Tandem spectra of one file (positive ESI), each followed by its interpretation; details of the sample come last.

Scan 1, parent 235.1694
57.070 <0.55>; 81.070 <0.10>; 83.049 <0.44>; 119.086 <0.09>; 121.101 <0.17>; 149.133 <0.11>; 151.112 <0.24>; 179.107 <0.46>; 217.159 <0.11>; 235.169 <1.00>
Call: Ion C15H23O2+, likely [M+H]+ of C15H22O2; structure open. It comes off at 3.5 min.
Peaks: m/z 57.070 C4H9+ (loss of C11H14O2) | m/z 81.070 C6H9+ (loss of C9H14O2) | m/z 83.049 C5H7O+ (loss of C10H16O) | m/z 119.086 C9H11+ (loss of C6H12O2) | m/z 121.101 C9H13+ (loss of C6H10O2) | m/z 149.133 C11H17+ (loss of C4H6O2) | m/z 151.112 C10H15O+ (loss of C5H8O) | m/z 179.107 C11H15O2+ (loss of C4H8) | m/z 217.159 C15H21O+ (loss of H2O) | m/z 235.169 C15H23O2+ precursor

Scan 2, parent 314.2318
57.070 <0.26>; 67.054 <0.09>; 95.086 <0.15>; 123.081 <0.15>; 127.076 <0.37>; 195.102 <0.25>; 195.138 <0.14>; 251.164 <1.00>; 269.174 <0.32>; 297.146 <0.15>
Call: Tentative composition C17H32NO4+. It comes off at 3.5 min.
Peaks: m/z 57.070 C4H9+ | m/z 67.054 C5H7+ | m/z 95.086 C7H11+ | m/z 123.081 C8H11O+ (loss of C9H21NO3) | m/z 127.076 C7H11O2+ (loss of C10H21NO2) | m/z 195.138 C12H19O2+ (loss of C5H13NO2) | m/z 251.164 C15H23O3+ (loss of C2H9NO) | m/z 269.174 C15H25O4+ (loss of C2H7N)

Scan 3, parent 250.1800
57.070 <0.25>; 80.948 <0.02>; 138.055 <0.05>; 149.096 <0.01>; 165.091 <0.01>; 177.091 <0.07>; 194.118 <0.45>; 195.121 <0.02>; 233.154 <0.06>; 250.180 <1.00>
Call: Tentatively 3,5-ditert-butyl-4-hydroxybenzamide, CC(C)(C)c1cc(C(N)=O)cc(C(C)(C)C)c1O (C15H23NO2, [M+H]+). Likely class: Benzene and substituted derivatives. It comes off at 3.5 min.
Peaks: m/z 57.070 C4H9+ (loss of C11H15NO2) | m/z 138.055 C7H8NO2+ (loss of C8H16) | m/z 177.091 C11H13O2+ (loss of C4H11N) | m/z 194.118 C11H16NO2+ (loss of C4H8) | m/z 233.154 C15H21O2+ (loss of NH3) | m/z 250.180 C15H24NO2+ precursor
Candidates for C15H23NO2 [M+H]+, with the chance of each: 3,5-ditert-butyl-4-hydroxybenzamide, CC(C)(C)c1cc(C(N)=O)cc(C(C)(C)C)c1O, p=61% | 2,3-ditert-butyl-4-hydroxybenzamide, CC(C)(C)c1c(O)ccc(C(N)=O)c1C(C)(C)C, p=4% | not listed, p=35%

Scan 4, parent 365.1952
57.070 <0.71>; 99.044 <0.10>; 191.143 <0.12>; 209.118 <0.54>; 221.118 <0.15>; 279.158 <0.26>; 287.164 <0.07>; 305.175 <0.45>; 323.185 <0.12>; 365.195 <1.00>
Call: Ion C20H29O6+, likely [M+H]+ of C20H28O6; structure open. It comes off at 3.5 min.
Peaks: m/z 57.070 C4H9+ | m/z 99.044 C5H7O2+ | m/z 191.143 C13H19O+ (loss of C7H10O5) | m/z 209.118 C12H17O3+ (loss of C8H12O3) | m/z 221.118 C13H17O3+ (loss of C7H12O3) | m/z 279.158 C16H23O4+ (loss of C4H6O2) | m/z 287.164 C18H23O3+ (loss of C2H6O3) | m/z 305.175 C18H25O4+ (loss of C2H4O2) | m/z 323.185 C18H27O5+ (loss of C2H2O) | m/z 365.195 C20H29O6+ precursor

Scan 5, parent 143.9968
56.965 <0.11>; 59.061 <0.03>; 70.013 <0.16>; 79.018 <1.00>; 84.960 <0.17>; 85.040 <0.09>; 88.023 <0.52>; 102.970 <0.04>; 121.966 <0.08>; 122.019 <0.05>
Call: By mass alone: 79.018 C5H3O+. It comes off at 3.5 min.

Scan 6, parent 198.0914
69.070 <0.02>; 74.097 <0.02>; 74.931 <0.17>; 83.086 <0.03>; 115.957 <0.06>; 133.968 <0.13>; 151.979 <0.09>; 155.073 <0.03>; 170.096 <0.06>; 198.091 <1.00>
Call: Likely calcium adduct ion: CaC7H16N3O+. It comes off at 3.5 min.

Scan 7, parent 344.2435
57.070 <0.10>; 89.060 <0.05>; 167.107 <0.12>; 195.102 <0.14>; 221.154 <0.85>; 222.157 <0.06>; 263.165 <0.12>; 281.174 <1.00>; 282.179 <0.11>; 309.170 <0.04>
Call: Ion C18H34NO5+, likely [M+NH4]+ of C18H30O5; structure open. It comes off at 3.5 min.
Peaks: m/z 57.070 C4H9+ | m/z 167.107 C10H15O2+ (loss of C8H19NO3) | m/z 263.165 C16H23O3+ (loss of C2H11NO2) | m/z 281.174 C16H25O4+ (loss of C2H9NO)

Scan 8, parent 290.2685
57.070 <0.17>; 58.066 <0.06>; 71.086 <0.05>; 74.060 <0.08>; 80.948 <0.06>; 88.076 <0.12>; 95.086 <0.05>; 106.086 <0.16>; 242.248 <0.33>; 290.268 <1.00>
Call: Tentative composition C16H36NO3+. It comes off at 3.6 min.
Peaks: m/z 57.070 C4H9+ | m/z 58.066 C3H8N+ | m/z 71.086 C5H11+ | m/z 74.060 C3H8NO+ | m/z 88.076 C4H10NO+ | m/z 95.086 C7H11+ (loss of C9H25NO3) | m/z 106.086 C4H12NO2+ (loss of C12H24O) | m/z 242.248 C15H32NO+ (loss of CH4O2) | m/z 290.268 C16H36NO3+ precursor

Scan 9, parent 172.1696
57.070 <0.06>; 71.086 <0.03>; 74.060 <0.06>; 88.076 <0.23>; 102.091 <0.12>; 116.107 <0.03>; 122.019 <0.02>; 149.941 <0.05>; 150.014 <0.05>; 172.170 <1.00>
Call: Likely Decanamide, CCCCCCCCCC(N)=O (C10H21NO, [M+H]+). Likely class: Fatty Acyls. It comes off at 3.6 min.
Peaks: m/z 57.070 C4H9+ (loss of C6H13NO) | m/z 71.086 C5H11+ (loss of C5H11NO) | m/z 74.060 C3H8NO+ (loss of C7H14) | m/z 88.076 C4H10NO+ (loss of C6H12) | m/z 102.091 C5H12NO+ (loss of C5H10) | m/z 116.107 C6H14NO+ (loss of C4H8) | m/z 172.170 C10H22NO+ precursor
Candidates for C10H21NO [M+H]+, with the chance of each: Decanamide, CCCCCCCCCC(N)=O, p=72% | not listed, p=28%

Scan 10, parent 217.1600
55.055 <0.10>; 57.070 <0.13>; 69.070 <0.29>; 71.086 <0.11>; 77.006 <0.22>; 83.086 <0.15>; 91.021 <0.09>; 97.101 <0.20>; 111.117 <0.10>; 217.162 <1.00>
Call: Ion C12H25OS+, likely [M+H]+ of C12H24OS; structure open. It comes off at 3.6 min.
Peaks: m/z 55.055 C4H7+ (loss of C8H18OS) | m/z 57.070 C4H9+ (loss of C8H16OS) | m/z 69.070 C5H9+ (loss of C7H16OS) | m/z 71.086 C5H11+ (loss of C7H14OS) | m/z 77.006 C2H5OS+ (loss of C10H20) | m/z 83.086 C6H11+ (loss of C6H14OS) | m/z 91.021 C3H7OS+ (loss of C9H18) | m/z 97.101 C7H13+ (loss of C5H12OS) | m/z 111.117 C8H15+ (loss of C4H10OS) | m/z 217.162 C12H25OS+ precursor

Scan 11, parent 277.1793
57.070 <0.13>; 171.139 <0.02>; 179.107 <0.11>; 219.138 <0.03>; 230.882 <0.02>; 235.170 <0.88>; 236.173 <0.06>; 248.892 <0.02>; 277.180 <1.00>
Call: [M+H]+ of C17H24O3; a weak lead is (2,6-ditert-butyl-4-formylphenyl) acetate, CC(=O)Oc1c(C(C)(C)C)cc(C=O)cc1C(C)(C)C or something close to it. It comes off at 3.6 min.
Peaks: m/z 57.070 C4H9+ | m/z 179.107 C11H15O2+ (loss of C6H10O) | m/z 235.170 C15H23O2+ (loss of C2H2O) | m/z 277.180 C17H25O3+ precursor
Candidates for C17H24O3 [M+H]+, with the chance of each: (2,6-ditert-butyl-4-formylphenyl) acetate, CC(=O)Oc1c(C(C)(C)C)cc(C=O)cc1C(C)(C)C, p=21% | (2,4-ditert-butyl-6-formylphenyl) acetate, CC(=O)Oc1c(C=O)cc(C(C)(C)C)cc1C(C)(C)C, p=5% | (3,6-ditert-butyl-2-formylphenyl) acetate, CC(=O)Oc1c(C(C)(C)C)ccc(C(C)(C)C)c1C=O, p=3% | CC(=O)OC=C1C=C(C(C)(C)C)C(=O)C(C(C)(C)C)=C1, p=3% | not listed, p=68%

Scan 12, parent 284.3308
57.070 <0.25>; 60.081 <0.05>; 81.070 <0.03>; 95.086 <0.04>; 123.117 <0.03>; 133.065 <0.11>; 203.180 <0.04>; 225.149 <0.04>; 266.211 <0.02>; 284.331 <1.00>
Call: Tentative composition C19H42N+. Likely class: Organonitrogen compounds. It comes off at 3.6 min.
Peaks: m/z 57.070 C4H9+ | m/z 60.081 C3H10N+ | m/z 284.331 C19H42N+ precursor

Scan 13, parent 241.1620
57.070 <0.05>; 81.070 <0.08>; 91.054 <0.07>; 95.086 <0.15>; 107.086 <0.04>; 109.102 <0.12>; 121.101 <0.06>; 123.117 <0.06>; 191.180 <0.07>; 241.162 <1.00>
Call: Ion C14H25OS+, likely [M+H]+ of C14H24OS; structure open. It comes off at 3.6 min.
Peaks: m/z 57.070 C4H9+ (loss of C10H16OS) | m/z 81.070 C6H9+ (loss of C8H16OS) | m/z 91.054 C7H7+ (loss of C7H18OS) | m/z 95.086 C7H11+ (loss of C7H14OS) | m/z 107.086 C8H11+ (loss of C6H14OS) | m/z 109.102 C8H13+ (loss of C6H12OS) | m/z 121.101 C9H13+ (loss of C5H12OS) | m/z 123.117 C9H15+ (loss of C5H10OS) | m/z 191.180 C14H23+ (loss of H2OS) | m/z 241.162 C14H25OS+ precursor

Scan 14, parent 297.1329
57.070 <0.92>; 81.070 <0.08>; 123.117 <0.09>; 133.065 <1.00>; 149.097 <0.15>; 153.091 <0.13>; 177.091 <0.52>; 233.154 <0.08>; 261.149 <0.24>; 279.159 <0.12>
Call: Tentative composition C15H21O6+. It comes off at 3.6 min.
Peaks: m/z 57.070 C4H9+ | m/z 81.070 C6H9+ | m/z 123.117 C9H15+ (loss of C6H6O6) | m/z 133.065 C9H9O+ (loss of C6H12O5) | m/z 149.097 C10H13O+ (loss of C5H8O5) | m/z 153.091 C9H13O2+ (loss of C6H8O4) | m/z 177.091 C11H13O2+ (loss of C4H8O4)

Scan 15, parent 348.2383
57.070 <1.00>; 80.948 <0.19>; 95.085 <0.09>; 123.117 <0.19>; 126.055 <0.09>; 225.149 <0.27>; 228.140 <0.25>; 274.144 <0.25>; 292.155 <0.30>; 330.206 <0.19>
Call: Ion formula C17H34NO6+; adduct and structure open. A better scan would help confirm this. It comes off at 3.6 min.

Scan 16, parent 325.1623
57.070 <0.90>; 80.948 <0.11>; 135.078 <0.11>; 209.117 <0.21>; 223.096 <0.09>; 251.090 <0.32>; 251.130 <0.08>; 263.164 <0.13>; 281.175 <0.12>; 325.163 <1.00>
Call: Tentative composition C15H26NaO6+. A better scan would help confirm this. It comes off at 3.6 min.
Peaks: m/z 57.070 C4H9+ | m/z 135.078 C7H12NaO+ (loss of C8H14O5) | m/z 209.117 C12H17O3+ (loss of C3H9NaO3) | m/z 223.096 C12H15O4+ (loss of C3H11NaO2) | m/z 251.090 C11H16NaO5+ (loss of C4H10O) | m/z 325.163 C15H26NaO6+ precursor

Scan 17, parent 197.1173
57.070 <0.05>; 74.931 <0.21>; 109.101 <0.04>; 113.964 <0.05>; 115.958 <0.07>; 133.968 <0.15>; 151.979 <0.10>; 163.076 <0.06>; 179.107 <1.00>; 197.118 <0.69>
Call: Ion C11H17O3+, likely [M+H]+ of C11H16O3; structure open. It comes off at 3.6 min.
Peaks: m/z 57.070 C4H9+ (loss of C7H8O3) | m/z 109.101 C8H13+ (loss of C3H4O3) | m/z 163.076 C10H11O2+ (loss of CH6O) | m/z 179.107 C11H15O2+ (loss of H2O) | m/z 197.118 C11H17O3+ precursor

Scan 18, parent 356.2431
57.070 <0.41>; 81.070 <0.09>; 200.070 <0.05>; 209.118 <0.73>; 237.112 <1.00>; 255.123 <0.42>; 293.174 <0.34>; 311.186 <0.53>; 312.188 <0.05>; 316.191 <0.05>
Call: Ion C19H34NO5+, likely [M+NH4]+ of C19H30O5; structure open. It comes off at 3.6 min.
Peaks: m/z 57.070 C4H9+ | m/z 81.070 C6H9+ | m/z 209.118 C12H17O3+ (loss of C7H17NO2) | m/z 255.123 C13H19O5+ (loss of C6H15N) | m/z 293.174 C17H25O4+ (loss of C2H9NO) | m/z 311.186 C17H27O5+ (loss of C2H7N)

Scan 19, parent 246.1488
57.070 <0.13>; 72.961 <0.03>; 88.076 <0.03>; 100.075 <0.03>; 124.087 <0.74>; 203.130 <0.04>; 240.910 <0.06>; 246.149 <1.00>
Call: By mass alone: 124.087 C6H10N3+, 57.070 C4H9+. It comes off at 3.7 min.

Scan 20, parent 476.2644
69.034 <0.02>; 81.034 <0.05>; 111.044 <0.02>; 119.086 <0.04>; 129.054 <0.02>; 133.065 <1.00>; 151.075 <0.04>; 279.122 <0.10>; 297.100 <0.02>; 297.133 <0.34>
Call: Tentative composition C26H38NO7+. It comes off at 3.7 min.
Peaks: m/z 81.034 C5H5O+ | m/z 133.065 C9H9O+ | m/z 151.075 C9H11O2+ | m/z 279.122 C15H19O5+ (loss of C11H19NO2) | m/z 297.133 C15H21O6+ (loss of C11H17NO)

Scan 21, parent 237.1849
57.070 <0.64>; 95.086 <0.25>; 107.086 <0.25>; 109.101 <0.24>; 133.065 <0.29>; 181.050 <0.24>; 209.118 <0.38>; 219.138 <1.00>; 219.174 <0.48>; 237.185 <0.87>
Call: Ion C15H25O2+, likely [M+H]+ of C15H24O2; structure open. It comes off at 3.7 min.
Peaks: m/z 57.070 C4H9+ (loss of C11H16O2) | m/z 95.086 C7H11+ (loss of C8H14O2) | m/z 107.086 C8H11+ (loss of C7H14O2) | m/z 109.101 C8H13+ (loss of C7H12O2) | m/z 219.174 C15H23O+ (loss of H2O) | m/z 237.185 C15H25O2+ precursor

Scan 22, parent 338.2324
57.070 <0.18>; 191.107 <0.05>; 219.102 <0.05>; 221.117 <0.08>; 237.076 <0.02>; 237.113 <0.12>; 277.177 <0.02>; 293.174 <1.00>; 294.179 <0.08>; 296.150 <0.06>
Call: Ion formula C19H32NO4+; adduct and structure open. A better scan would help confirm this. It comes off at 3.7 min.
Peaks: m/z 57.070 C4H9+ | m/z 191.107 C12H15O2+ (loss of C7H17NO2) | m/z 221.117 C13H17O3+ (loss of C6H15NO) | m/z 237.113 C13H17O4+ (loss of C6H15N) | m/z 293.174 C17H25O4+ (loss of C2H7N)

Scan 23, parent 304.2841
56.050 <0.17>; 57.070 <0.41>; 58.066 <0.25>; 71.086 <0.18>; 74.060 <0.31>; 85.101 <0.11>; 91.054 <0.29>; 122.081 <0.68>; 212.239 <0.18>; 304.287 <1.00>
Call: Formula candidates: C17H38NO3+ (83% of fragment height). If C17H38NO3+: assigned ions: 122.081 C4H12NO3+, 91.054 C7H7+, 85.101 C6H13+, 74.060 C3H8NO+, 71.086 C5H11+, 58.066 C3H8N+, 57.070 C4H9+, 56.050 C3H6N+. It comes off at 3.7 min.

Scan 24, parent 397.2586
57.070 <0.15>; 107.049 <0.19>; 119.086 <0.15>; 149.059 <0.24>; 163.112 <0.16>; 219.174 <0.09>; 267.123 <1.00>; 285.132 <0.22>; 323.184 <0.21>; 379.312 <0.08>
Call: Tentatively CC(C)(C)c1cc(CCC(=O)OCC(CO)(CO)CO)cc(C(C)(C)C)c1O (C22H36O6, [M+H]+). It comes off at 3.7 min.
Peaks: m/z 57.070 C4H9+ | m/z 107.049 C7H7O+ | m/z 119.086 C9H11+ | m/z 149.059 C9H9O2+ | m/z 163.112 C11H15O+ | m/z 219.174 C15H23O+ (loss of C7H14O5) | m/z 267.123 C14H19O5+ (loss of C8H18O) | m/z 285.132 C14H21O6+ (loss of C8H16) | m/z 323.184 C18H27O5+ (loss of C4H10O)
Candidates for C22H36O6 [M+H]+, with the chance of each: CC(C)(C)c1cc(CCC(=O)OCC(CO)(CO)CO)cc(C(C)(C)C)c1O, p=69% | CC(C)(C)c1cc(CCC(=O)C(O)C(CO)(CO)CO)cc(C(C)(C)C)c1O, p=3% | not listed, p=28%

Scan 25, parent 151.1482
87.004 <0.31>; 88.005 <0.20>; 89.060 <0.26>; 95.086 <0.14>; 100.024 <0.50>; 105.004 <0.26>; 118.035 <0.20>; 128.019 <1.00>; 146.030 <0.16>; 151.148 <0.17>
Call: Ion formula C11H19+; adduct and structure open. A better scan would help confirm this. Some main peaks are unassigned, so the spectrum may be mixed. It comes off at 3.7 min.

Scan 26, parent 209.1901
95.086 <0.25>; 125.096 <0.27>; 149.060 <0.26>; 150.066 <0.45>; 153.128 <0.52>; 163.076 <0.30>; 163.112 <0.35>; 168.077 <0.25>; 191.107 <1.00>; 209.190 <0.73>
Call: Ion formula C14H25O+; adduct and structure open. Some main peaks are unassigned, so the spectrum may be mixed. It comes off at 3.7 min.

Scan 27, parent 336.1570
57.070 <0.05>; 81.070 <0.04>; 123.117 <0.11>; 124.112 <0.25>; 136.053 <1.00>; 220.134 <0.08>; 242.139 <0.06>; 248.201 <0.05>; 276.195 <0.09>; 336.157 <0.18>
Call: Tentative composition C15H27ClNO5+. It comes off at 3.8 min.
Peaks: m/z 57.070 C4H9+ | m/z 81.070 C6H9+ | m/z 123.117 C9H15+ | m/z 124.112 C8H14N+ | m/z 136.053 C5H11ClNO+ | m/z 220.134 C13H18NO2+ (loss of C2H9ClO3) | m/z 242.139 C12H20NO4+ (loss of C3H7ClO) | m/z 336.157 C15H27ClNO5+ precursor
Candidates for C15H26ClNO5 [M+H]+, with the chance of each: CC1(C)CC(OC(=O)CCC(=O)O)CC(C)(C)N1OCCCl (in silico), p=15% | not listed, p=85%

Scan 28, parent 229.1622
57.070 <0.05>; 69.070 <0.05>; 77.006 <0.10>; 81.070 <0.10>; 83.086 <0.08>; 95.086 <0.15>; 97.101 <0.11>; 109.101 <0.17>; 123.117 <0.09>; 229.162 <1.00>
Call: Ion C13H25OS+, likely [M+H]+ of C13H24OS; structure open. It comes off at 3.8 min.
Peaks: m/z 57.070 C4H9+ (loss of C9H16OS) | m/z 69.070 C5H9+ (loss of C8H16OS) | m/z 77.006 C2H5OS+ (loss of C11H20) | m/z 81.070 C6H9+ (loss of C7H16OS) | m/z 83.086 C6H11+ (loss of C7H14OS) | m/z 95.086 C7H11+ (loss of C6H14OS) | m/z 97.101 C7H13+ (loss of C6H12OS) | m/z 109.101 C8H13+ (loss of C5H12OS) | m/z 123.117 C9H15+ (loss of C4H10OS) | m/z 229.162 C13H25OS+ precursor

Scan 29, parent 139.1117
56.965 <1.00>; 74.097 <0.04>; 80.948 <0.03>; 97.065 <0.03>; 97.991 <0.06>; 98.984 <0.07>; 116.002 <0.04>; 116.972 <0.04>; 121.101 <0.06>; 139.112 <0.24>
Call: Ion formula C9H15O+; adduct and structure open. A better scan would help confirm this. Some main peaks are unassigned, so the spectrum may be mixed. It comes off at 3.8 min.

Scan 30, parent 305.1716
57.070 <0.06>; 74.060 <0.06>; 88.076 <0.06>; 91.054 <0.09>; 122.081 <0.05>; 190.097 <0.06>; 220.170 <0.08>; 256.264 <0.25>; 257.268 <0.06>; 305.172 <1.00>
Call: Ion formula C16H26NaO4+; adduct and structure open. Another ion of the same compound would help confirm this. It comes off at 3.8 min.

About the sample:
Source given for the study: environmental samples
Instrument: Q Exactive
Preparation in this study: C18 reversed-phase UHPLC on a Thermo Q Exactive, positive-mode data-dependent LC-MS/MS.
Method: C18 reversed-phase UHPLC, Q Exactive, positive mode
Data set: EMP 500 Metabolomics
MassIVE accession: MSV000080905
